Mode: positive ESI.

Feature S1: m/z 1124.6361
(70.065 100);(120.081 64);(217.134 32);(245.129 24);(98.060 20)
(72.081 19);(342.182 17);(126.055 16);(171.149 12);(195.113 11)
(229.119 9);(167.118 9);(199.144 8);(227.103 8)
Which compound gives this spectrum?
By mass alone: 171.149 C9H19N2O+, 167.118 C9H15N2O+, 126.055 C6H8NO2+, 120.081 C8H10N+, 98.060 C5H8NO+, 72.081 C4H10N+, 70.065 C4H8N+. It comes off at 6.9 min.

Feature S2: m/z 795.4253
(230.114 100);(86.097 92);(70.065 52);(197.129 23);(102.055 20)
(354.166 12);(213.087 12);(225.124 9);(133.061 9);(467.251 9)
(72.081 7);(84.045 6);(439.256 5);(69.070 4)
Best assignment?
Ion C36H59N8O12+, likely [M+H]+ of C36H58N8O12; structure open. Estimated probability 0.89. It comes off at 6.9 min.
Peaks:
  m/z 69.070 C5H9+
  m/z 70.065 C4H8N+
  m/z 72.081 C4H10N+
  m/z 84.045 C4H6NO+
  m/z 86.097 C5H12N+
  m/z 102.055 C4H8NO2+
  m/z 133.061 C4H9N2O3+
  m/z 197.129 C10H17N2O2+
  m/z 213.087 C9H13N2O4+
  m/z 225.124 C11H17N2O3+
  m/z 230.114 C9H16N3O4+

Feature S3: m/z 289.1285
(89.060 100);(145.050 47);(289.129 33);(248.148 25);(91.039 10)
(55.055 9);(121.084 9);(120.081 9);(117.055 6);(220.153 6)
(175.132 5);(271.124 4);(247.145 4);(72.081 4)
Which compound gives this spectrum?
Best ion formula, uncertain: C13H21O7+. Estimated probability 0.75. It comes off at 6.9 min.
Peaks:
  m/z 55.055 C4H7+
  m/z 89.060 C4H9O2+
  m/z 91.039 C3H7O3+
  m/z 117.055 C5H9O3+
  m/z 145.050 C6H9O4+
  m/z 289.129 C13H21O7+ (precursor)

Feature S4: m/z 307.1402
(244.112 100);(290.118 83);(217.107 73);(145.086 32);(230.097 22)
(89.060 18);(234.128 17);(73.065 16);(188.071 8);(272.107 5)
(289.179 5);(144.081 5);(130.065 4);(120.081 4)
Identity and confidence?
Best ion formula, uncertain: C13H23O8+. A better scan would help confirm this. It comes off at 6.9 min.

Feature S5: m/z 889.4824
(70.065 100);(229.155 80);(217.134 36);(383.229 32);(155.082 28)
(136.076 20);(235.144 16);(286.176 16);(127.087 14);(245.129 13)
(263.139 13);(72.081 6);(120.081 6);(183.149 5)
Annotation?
[M+H]+ of C46H64N8O10; a weak lead is CCC(C)C(NC(=O)C1CCCN1C(=O)CNC(=O)C1CCCN1C(=O)C(Cc1ccccc1)NC(=O)C1CCCN1C(=O)C(Cc1ccc(O)cc1)NC(=O)C(N)C(C)C)C(=O)O or something close to it. Likely class: Carboxylic acids and derivatives. Estimated probability 0.52. It comes off at 6.9 min.
Peaks:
  m/z 70.065 C4H8N+
  m/z 72.081 C4H10N+
  m/z 120.081 C8H10N+
  m/z 127.087 C6H11N2O+
  m/z 136.076 C8H10NO+
  m/z 155.082 C7H11N2O2+
  m/z 183.149 C10H19N2O+
  m/z 217.134 C13H17N2O+
  m/z 229.155 C11H21N2O3+
  m/z 235.144 C13H19N2O2+
  m/z 245.129 C14H17N2O2+
  m/z 263.139 C14H19N2O3+
  m/z 286.176 C13H24N3O4+
Ranked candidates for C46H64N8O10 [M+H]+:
  CCC(C)C(NC(=O)C1CCCN1C(=O)CNC(=O)C1CCCN1C(=O)C(Cc1ccccc1)NC(=O)C1CCCN1C(=O)C(Cc1ccc(O)cc1)NC(=O)C(N)C(C)C)C(=O)O, p=0.23
  CCC(C)C(NC(=O)C1CCCN1C(=O)CNC(=O)C1CCCN1C(=O)C(Cc1ccccc1)NC(=O)C1CCCN1C(=O)C(NC(=O)C(N)Cc1ccc(O)cc1)C(C)C)C(=O)O (in silico), p=0.03
  not listed, p=0.74

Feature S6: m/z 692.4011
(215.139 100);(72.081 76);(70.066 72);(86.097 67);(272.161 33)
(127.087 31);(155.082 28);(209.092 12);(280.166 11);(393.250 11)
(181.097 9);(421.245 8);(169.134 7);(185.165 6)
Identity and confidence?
Ion C33H54N7O9+, likely [M+H]+ of C33H53N7O9; structure open. Likely class: Polypeptides. Estimated probability 0.74. It comes off at 7.0 min.
Peaks:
  m/z 70.066 C4H8N+
  m/z 72.081 C4H10N+
  m/z 86.097 C5H12N+
  m/z 127.087 C6H11N2O+
  m/z 155.082 C7H11N2O2+
  m/z 169.134 C9H17N2O+
  m/z 181.097 C9H13N2O2+
  m/z 185.165 C10H21N2O+
  m/z 209.092 C10H13N2O3+
  m/z 215.139 C10H19N2O3+
  m/z 272.161 C12H22N3O4+
  m/z 280.166 C14H22N3O3+
Ranked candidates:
  CC(C)CC(NC(=O)C(NC(=O)C1CCCN1C(=O)C1CCC(=O)N1)C(C)C)C(=O)NCC(=O)N1CCCC1C(=O)NC(C(=O)O)C(C)C as [M+H]+ (in silico), p=0.11
  CC(C)CC(NC(=O)C(NC(=O)C1CCCN1C(=O)C(N)CCC(=O)O)C(C)C)C(=O)NCC(=O)N1CCCC1C(=O)NC(C(=O)O)C(C)C as [M+H-H2O]+, p=0.03
  CCC(C)C(NC(=O)C(NC(=O)C1CCCN1C(=O)C1CCC(=O)N1)C(C)C)C(=O)NCC(=O)N1CCCC1C(=O)NC(C(=O)O)C(C)C as [M+H]+ (in silico), p=0.03
  not listed, p=0.83

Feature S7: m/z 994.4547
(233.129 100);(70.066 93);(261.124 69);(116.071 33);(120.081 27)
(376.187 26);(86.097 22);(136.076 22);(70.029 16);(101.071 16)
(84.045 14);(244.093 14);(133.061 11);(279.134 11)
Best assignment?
By mass alone: 136.076 C8H10NO+, 120.081 C8H10N+, 116.071 C5H10NO2+, 101.071 C4H9N2O+, 86.097 C5H12N+, 84.045 C4H6NO+, 70.066 C4H8N+, 70.029 C3H4NO+. It comes off at 7.0 min.

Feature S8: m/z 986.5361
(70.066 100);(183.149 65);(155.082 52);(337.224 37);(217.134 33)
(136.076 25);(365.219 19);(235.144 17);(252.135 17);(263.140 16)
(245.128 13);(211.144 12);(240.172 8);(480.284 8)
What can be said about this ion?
[M+H]+ of C51H71N9O11; a weak lead is CCC(C)C(NC(=O)C1CCCN1C(=O)CNC(=O)C1CCCN1C(=O)C(Cc1ccccc1)NC(=O)C1CCCN1C(=O)C(Cc1ccc(O)cc1)NC(=O)C(N)C(C)C)C(=O)N1CCCC1C(=O)O or something close to it. Estimated probability 0.52. It comes off at 7.0 min.
Peaks:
  m/z 70.066 C4H8N+
  m/z 136.076 C8H10NO+
  m/z 155.082 C7H11N2O2+
  m/z 183.149 C10H19N2O+
  m/z 211.144 C11H19N2O2+
  m/z 217.134 C13H17N2O+
  m/z 235.144 C13H19N2O2+
  m/z 240.172 C12H22N3O2+
  m/z 245.128 C14H17N2O2+
  m/z 252.135 C12H18N3O3+
  m/z 263.140 C14H19N2O3+
Ranked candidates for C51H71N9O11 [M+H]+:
  CCC(C)C(NC(=O)C1CCCN1C(=O)CNC(=O)C1CCCN1C(=O)C(Cc1ccccc1)NC(=O)C1CCCN1C(=O)C(Cc1ccc(O)cc1)NC(=O)C(N)C(C)C)C(=O)N1CCCC1C(=O)O, p=0.35
  not listed, p=0.65

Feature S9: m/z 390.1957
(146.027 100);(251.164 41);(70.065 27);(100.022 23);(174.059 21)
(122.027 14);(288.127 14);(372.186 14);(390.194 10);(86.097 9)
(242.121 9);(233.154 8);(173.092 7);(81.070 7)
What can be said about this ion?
Mass differences fit H2O to 372.186. Formula candidates: C18H32NO6S+, score 0.54. Top candidate: [M+H]+ of C18H31NO6S. Assuming C18H32NO6S+: main product ions: 372.186 C18H30NO5S+, 288.127 C13H22NO4S+, 251.164 C15H23O3+, 242.121 C12H20NO2S+, 233.154 C15H21O2+, 174.059 C7H12NO2S+, 146.027 C5H8NO2S+, 122.027 C3H8NO2S+, 100.022 C4H6NS+, 86.097 C5H12N+, 81.070 C6H9+, 70.065 C4H8N+. It comes off at 7.0 min.

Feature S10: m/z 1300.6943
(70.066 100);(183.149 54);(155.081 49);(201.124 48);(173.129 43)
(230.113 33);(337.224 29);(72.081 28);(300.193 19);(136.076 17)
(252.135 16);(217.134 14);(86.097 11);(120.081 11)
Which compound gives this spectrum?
Best ion formula, uncertain: C64H94N13O16+. Estimated probability 0.59. It comes off at 7.0 min.
Peaks:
  m/z 70.066 C4H8N+
  m/z 72.081 C4H10N+
  m/z 86.097 C5H12N+
  m/z 120.081 C8H10N+
  m/z 136.076 C8H10NO+
  m/z 155.081 C7H11N2O2+
  m/z 173.129 C8H17N2O2+
  m/z 183.149 C10H19N2O+
  m/z 201.124 C9H17N2O3+
  m/z 217.134 C13H17N2O+
  m/z 230.113 C9H16N3O4+
  m/z 252.135 C12H18N3O3+

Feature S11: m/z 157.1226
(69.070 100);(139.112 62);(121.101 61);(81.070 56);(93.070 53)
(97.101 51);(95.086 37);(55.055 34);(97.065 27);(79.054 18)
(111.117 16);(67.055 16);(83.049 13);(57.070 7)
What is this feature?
[M+H]+ of C9H16O2; a weak lead is Delta-nonalactone, CCCCC1CCCC(=O)O1 or something close to it. Likely class: Lactones. Estimated probability 0.50. It comes off at 7.1 min.
Peaks:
  m/z 55.055 C4H7+
  m/z 57.070 C4H9+
  m/z 67.055 C5H7+
  m/z 69.070 C5H9+
  m/z 79.054 C6H7+
  m/z 81.070 C6H9+
  m/z 83.049 C5H7O+
  m/z 93.070 C7H9+
  m/z 95.086 C7H11+
  m/z 97.065 C6H9O+
  m/z 97.101 C7H13+
  m/z 111.117 C8H15+
  m/z 121.101 C9H13+
  m/z 139.112 C9H15O+
Ranked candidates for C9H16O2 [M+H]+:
  Delta-nonalactone, CCCCC1CCCC(=O)O1, p=0.26
  -Nonanolactone, CCCCCC1CCC(=O)O1, p=0.14
  3-Methyl-4-octanolide, CCCCC1OC(=O)CC1C, p=0.05
  4-Hydroxynonenal, CCCCCC(O)C=CC=O, p=0.03
  not listed, p=0.52

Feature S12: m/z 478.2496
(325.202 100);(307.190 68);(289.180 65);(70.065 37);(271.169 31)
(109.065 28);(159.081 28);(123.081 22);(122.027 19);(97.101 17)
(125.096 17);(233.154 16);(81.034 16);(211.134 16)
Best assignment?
By mass alone: 125.096 C8H13O+, 123.081 C8H11O+, 109.065 C7H9O+, 97.101 C7H13+, 81.034 C5H5O+, 70.065 C4H8N+. It comes off at 7.1 min.

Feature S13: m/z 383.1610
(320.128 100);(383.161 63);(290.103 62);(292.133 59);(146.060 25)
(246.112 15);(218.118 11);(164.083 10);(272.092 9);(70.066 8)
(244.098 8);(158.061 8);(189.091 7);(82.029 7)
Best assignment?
Formula candidates: C21H23N2O5+, score 0.84. Top candidate: [M+H]+ of C21H22N2O5. Assuming C21H23N2O5+: assigned ions: 320.128 C20H18NO3+, 292.133 C19H18NO2+, 290.103 C15H16NO5+, 272.092 C15H14NO4+, 246.112 C14H16NO3+, 244.098 C14H14NO3+, 218.118 C13H16NO2+, 189.091 C12H13O2+, 158.061 C10H8NO+, 146.060 C9H8NO+, 82.029 C4H4NO+, 70.066 C4H8N+. It comes off at 7.2 min.

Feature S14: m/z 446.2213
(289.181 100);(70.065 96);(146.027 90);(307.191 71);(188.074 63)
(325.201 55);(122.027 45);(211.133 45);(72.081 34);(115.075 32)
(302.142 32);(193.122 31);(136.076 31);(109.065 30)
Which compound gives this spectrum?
Best ion formula, uncertain: C21H36NO7S+. Estimated probability 0.70. It comes off at 7.2 min.
Peaks:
  m/z 70.065 C4H8N+
  m/z 72.081 C4H10N+
  m/z 109.065 C7H9O+
  m/z 115.075 C6H11O2+
  m/z 122.027 C3H8NO2S+
  m/z 136.076 C8H10NO+
  m/z 146.027 C5H8NO2S+
  m/z 188.074 C8H14NO2S+
  m/z 193.122 C12H17O2+
  m/z 211.133 C12H19O3+
  m/z 289.181 C18H25O3+
  m/z 302.142 C14H24NO4S+
  m/z 307.191 C18H27O4+
  m/z 325.201 C18H29O5+

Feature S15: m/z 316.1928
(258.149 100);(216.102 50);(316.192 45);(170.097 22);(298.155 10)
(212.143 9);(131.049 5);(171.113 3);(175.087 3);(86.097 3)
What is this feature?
Best ion formula, uncertain: C19H26NO3+. Estimated probability 0.65. It comes off at 7.2 min.
Peaks:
  m/z 131.049 C9H7O+
  m/z 170.097 C12H12N+
  m/z 212.143 C15H18N+
  m/z 216.102 C13H14NO2+
  m/z 258.149 C16H20NO2+
  m/z 316.192 C19H26NO3+ (precursor)

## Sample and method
Species: Bacteroides thetaiotaomicron
Instrument: Q Exactive
Study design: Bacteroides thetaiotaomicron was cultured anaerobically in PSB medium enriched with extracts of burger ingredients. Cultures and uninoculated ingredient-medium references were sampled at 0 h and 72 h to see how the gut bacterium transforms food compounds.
Strain: VPI-5482
Time: 72 h
Extract: C18 SPE, methanol-water (1:1)
Method: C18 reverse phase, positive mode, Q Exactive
Medium: PSB
Treatment: Pickles extract
Title: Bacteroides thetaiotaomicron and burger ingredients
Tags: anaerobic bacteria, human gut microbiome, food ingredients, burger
